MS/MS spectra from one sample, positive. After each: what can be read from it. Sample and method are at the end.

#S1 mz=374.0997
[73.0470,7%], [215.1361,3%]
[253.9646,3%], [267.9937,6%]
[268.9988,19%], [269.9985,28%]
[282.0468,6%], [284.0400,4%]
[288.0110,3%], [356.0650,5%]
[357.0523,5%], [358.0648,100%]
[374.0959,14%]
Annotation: Tentative formulas, best first: C15H18F2N3O4S+ (66% of fragment height). Top candidate: [M+H]+ of C15H17F2N3O4S. If C15H18F2N3O4S+: main product ions: 358.0648 C14H14F2N3O4S+, 284.0400 C12H11FNO4S+, 269.9985 C9H5FN3O4S+. Observed at 11.6 min.

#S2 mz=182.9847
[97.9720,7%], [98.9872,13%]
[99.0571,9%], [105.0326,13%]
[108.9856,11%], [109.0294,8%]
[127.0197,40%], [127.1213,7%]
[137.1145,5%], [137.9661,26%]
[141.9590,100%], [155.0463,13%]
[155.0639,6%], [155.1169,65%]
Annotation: Mass differences fit C2H2O3 to 108.9856. Observed at 11.6 min.

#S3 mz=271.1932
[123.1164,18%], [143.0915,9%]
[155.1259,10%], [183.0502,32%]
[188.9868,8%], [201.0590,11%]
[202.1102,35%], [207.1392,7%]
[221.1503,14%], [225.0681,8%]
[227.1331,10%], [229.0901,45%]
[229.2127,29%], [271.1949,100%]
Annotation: Not annotated. Observed at 11.6 min.

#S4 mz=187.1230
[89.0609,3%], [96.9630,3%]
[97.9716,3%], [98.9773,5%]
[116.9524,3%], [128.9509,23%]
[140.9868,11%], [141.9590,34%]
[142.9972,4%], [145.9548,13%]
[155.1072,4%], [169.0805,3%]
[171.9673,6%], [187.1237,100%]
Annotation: Unknown. Observed at 11.7 min.

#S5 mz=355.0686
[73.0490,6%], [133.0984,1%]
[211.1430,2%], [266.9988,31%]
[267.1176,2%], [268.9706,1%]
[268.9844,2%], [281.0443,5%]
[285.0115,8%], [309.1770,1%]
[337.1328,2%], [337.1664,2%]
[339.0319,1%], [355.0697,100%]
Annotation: Likely siloxane background ion. Observed at 12.0 min.

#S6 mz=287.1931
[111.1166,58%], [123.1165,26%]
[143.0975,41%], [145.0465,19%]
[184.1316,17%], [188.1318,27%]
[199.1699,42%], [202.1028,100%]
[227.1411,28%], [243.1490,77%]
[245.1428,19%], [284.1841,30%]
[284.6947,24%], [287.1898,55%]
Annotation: Unassigned. Observed at 12.1 min.

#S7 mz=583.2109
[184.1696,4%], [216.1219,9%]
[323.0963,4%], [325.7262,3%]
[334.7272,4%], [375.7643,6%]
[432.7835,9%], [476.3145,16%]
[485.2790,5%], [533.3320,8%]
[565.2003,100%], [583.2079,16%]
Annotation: Mass differences fit H2O to 565.2003. Tentative formulas, best first: C26H35N2O13+ (54% of fragment height). Observed at 12.1 min.

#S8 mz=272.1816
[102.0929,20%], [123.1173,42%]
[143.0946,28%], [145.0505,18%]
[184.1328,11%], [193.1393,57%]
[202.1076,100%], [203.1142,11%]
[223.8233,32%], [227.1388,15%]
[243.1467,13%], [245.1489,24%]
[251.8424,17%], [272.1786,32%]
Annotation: Small ions: 123.1173 C9H15+, 102.0929 C5H12NO+. Observed at 12.2 min.

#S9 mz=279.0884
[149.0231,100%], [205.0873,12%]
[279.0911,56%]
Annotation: Mass differences fit C2H2O3 to 205.0873. Tentative formulas, best first: C14H16ClN2O2+ (79% of fragment height); C14H15O6+ (73% of fragment height). Observed at 12.3 min.

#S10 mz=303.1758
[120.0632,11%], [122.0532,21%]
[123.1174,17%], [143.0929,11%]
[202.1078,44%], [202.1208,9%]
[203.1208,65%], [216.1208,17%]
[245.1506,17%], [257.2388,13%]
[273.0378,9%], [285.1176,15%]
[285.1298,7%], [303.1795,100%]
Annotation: Small ions: 123.1174 C9H15+. Observed at 12.3 min.

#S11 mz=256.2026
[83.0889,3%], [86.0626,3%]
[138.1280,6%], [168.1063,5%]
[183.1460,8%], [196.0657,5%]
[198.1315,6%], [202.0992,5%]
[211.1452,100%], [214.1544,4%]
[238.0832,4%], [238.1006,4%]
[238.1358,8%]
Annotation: Mass differences fit C2H7N to 211.1452. Small ions: 138.1280 C9H16N+. Tentative formulas, best first: C13H26N3O2+ (39% of fragment height). Observed at 12.3 min.

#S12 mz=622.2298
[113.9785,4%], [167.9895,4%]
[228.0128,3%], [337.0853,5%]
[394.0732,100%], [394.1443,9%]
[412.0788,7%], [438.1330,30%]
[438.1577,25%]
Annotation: Tentative formulas, best first: C31H37NNaO11+ (100% of fragment height). Observed at 12.4 min.

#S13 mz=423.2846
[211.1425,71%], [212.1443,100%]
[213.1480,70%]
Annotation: Possibly a dimer of the ion at 212.1443. Tentative formulas, best first: C23H39N2O5+ (83% of fragment height). Observed at 12.4 min.

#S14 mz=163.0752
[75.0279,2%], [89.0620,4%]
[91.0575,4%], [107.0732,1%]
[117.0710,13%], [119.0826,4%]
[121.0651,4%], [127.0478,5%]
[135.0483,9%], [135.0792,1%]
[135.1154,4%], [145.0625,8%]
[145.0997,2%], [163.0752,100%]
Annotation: Tentative composition C10H11O2+. This scan alone may not settle the call. Observed at 12.6 min.

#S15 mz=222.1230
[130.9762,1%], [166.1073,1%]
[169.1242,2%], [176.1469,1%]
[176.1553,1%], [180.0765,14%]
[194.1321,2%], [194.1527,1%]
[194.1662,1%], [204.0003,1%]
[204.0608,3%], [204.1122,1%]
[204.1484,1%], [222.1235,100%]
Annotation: Mass differences fit C3H6 to 180.0765. Small ions: 169.1242 C10H17O2+. Tentative formulas, best first: C11H16N3O2+ (28% of fragment height). Observed at 12.6 min.

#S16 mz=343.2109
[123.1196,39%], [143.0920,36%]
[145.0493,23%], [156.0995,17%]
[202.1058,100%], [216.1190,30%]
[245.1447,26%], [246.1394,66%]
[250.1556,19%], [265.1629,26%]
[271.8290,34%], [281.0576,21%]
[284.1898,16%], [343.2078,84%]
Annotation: Mass differences fit C6H6 to 265.1629. Small ions: 143.0920 C5H11N4O+. Observed at 12.7 min.

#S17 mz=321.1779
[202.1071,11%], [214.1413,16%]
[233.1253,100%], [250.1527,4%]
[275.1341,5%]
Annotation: Tentative formulas, best first: C12H25N4O6+ (76% of fragment height). Observed at 12.7 min.

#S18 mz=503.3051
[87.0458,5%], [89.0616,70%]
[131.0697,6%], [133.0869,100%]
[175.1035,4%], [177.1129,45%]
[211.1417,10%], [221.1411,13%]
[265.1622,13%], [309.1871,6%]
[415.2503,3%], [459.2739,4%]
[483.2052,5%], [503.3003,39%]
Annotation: Likely undecaethylene glycol, OCCOCCOCCOCCOCCOCCOCCOCCOCCOCCOCCO (C22H46O12, [M+H]+). Likely class: Organooxygen compounds. This scan alone may not settle the call. Observed at 12.8 min.
Peak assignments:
  87.0458: C4H7O2+
  131.0697: C6H11O3+
  133.0869: C6H13O3+ (*CCOCCOCCO)
  177.1129: C8H17O4+ (*CCOCCOCCOCCO)
Ranked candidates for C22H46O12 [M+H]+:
  undecaethylene glycol, OCCOCCOCCOCCOCCOCCOCCOCCOCCOCCOCCO 0.85
  other 0.15

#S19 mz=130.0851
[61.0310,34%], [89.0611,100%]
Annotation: Ion formula C6H12NO2+; adduct and structure open. This scan alone may not settle the call. Observed at 12.9 min.
Peak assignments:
  89.0611: C4H9O2+ loss of C2H3N

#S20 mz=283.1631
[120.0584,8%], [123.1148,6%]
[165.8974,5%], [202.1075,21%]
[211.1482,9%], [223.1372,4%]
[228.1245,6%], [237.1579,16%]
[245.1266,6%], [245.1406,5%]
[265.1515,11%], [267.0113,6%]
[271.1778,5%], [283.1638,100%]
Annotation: Mass differences fit H2O to 265.1515, CH2O2 to 237.1579. Observed at 12.9 min.

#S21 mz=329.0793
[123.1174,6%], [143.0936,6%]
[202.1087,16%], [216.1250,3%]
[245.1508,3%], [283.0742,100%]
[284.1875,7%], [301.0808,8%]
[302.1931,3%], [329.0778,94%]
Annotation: Mass differences fit CH2O2 to 283.0742. Small ions: 123.1174 C9H15+. Tentative formulas, best first: C13H17N2O6S+ (47% of fragment height). Observed at 12.9 min.

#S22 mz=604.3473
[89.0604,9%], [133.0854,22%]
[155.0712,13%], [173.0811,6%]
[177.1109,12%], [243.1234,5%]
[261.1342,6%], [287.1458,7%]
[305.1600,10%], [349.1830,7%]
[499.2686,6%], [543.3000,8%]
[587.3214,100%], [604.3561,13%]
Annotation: Ion C26H54NO14+, likely [M+NH4]+ of C26H50O14; structure open. Observed at 13.0 min.

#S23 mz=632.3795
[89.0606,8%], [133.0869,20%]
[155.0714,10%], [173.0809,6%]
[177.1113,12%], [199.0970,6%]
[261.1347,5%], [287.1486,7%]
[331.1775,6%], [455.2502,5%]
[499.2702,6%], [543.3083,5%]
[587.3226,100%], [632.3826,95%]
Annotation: Mass differences fit C2H7N to 587.3226. Small ions: 89.0606 C4H9O2+. Tentative formulas, best first: C35H54NO9+ (93% of fragment height). Observed at 13.0 min.

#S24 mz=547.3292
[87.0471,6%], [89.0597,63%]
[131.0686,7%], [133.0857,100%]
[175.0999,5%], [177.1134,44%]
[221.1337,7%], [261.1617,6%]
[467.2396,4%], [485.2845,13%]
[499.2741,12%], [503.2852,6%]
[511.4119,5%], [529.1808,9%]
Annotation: Likely dodecaethylene glycol, OCCOCCOCCOCCOCCOCCOCCOCCOCCOCCOCCOCCO (C24H50O13, [M+H]+). Likely class: Organooxygen compounds. Observed at 13.1 min.
Peak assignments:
  89.0597: C4H9O2+ (*CCOCCO)
  133.0857: C6H13O3+ (*CCOCCOCCO)
  177.1134: C8H17O4+ (*CCOCCOCCOCCO)
  221.1337: C17H17+
  499.2741: C22H43O12+ loss of C2H8O
Ranked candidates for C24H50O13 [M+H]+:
  dodecaethylene glycol, OCCOCCOCCOCCOCCOCCOCCOCCOCCOCCOCCOCCO 0.79
  other 0.21

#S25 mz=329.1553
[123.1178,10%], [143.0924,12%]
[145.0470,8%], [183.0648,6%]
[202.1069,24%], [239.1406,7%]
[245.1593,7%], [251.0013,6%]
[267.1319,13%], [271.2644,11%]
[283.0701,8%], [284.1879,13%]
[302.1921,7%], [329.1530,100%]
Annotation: Small ions: 123.1178 C9H15+. Observed at 13.1 min.

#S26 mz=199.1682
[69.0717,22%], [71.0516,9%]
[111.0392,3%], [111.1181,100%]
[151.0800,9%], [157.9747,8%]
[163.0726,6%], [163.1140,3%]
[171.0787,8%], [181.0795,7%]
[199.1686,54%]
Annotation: Tentative composition C12H23O2+. This scan alone may not settle the call. Observed at 13.1 min.
Peak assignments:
  111.1181: C8H15+ loss of C4H8O2
  199.1686: C12H23O2+ precursor

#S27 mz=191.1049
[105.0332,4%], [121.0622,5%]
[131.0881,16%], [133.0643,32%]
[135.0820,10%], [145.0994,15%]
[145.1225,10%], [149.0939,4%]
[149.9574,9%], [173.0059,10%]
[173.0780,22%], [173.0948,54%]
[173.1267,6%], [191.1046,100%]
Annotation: Mass differences fit H2O to 173.0948, CH2O2 to 145.0994. Observed at 13.1 min.

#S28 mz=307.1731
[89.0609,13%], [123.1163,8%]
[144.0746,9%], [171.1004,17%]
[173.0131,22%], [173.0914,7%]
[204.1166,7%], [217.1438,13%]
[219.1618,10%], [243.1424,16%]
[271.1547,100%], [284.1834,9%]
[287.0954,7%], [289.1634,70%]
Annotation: Mass differences fit H2O to 289.1634. Tentative formulas, best first: C14H27O7+ (49% of fragment height). Top candidate: [M+H]+ of C14H26O7. If C14H27O7+: peaks explained: 289.1634 C14H25O6+, 271.1547 C14H23O5+, 217.1438 C11H21O4+, 171.1004 C9H15O3+, 123.1163 C9H15+, 89.0609 C4H9O2+. Observed at 13.3 min.

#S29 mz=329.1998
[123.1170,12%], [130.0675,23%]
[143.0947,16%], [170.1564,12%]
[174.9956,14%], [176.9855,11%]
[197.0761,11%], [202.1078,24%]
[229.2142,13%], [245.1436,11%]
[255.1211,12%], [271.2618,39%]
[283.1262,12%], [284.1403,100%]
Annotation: Mass differences fit C2H7N to 284.1403. Observed at 13.3 min.

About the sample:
Acquired on: TripleTOF 5600
Treatment: 5.13 M NaCl
Method: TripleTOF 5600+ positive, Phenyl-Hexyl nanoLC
Material: culture medium
Run type: medium control
Title: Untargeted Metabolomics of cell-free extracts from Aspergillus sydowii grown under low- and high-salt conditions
